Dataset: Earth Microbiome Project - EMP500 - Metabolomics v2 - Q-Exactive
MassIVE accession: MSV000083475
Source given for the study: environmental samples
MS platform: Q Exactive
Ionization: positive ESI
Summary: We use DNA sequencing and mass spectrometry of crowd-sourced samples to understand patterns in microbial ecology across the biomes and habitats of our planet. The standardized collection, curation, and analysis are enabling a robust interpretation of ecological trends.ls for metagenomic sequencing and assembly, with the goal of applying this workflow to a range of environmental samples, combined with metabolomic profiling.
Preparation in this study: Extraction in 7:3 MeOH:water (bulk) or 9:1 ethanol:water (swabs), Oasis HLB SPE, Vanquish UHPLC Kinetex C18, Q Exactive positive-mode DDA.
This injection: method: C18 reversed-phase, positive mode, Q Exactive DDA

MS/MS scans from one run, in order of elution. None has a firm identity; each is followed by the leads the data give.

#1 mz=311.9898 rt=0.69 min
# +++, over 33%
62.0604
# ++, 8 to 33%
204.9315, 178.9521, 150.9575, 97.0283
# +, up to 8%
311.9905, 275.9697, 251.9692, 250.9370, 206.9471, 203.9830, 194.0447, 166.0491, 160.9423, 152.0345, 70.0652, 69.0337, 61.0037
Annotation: By mass alone: 97.0283 C5H5O2+, 62.0604 C2H8NO+. Formula: undetermined. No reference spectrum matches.

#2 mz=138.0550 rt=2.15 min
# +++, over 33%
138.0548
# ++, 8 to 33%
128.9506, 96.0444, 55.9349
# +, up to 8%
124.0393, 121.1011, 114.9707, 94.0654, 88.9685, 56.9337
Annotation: Composition C7H8NO2+; not identified further.

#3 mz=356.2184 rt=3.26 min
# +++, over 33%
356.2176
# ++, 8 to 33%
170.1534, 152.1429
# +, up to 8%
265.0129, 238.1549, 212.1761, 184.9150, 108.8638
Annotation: Best ion formula, uncertain: C17H30N3O5+. This scan alone may not settle the call. Confidence 0.76.
Peak assignments: 152.1429 C10H18N+ | 170.1534 C10H20NO+ | 212.1761 C11H22N3O+ | 238.1549 C12H20N3O2+ | 356.2176 C17H30N3O5+ (precursor)
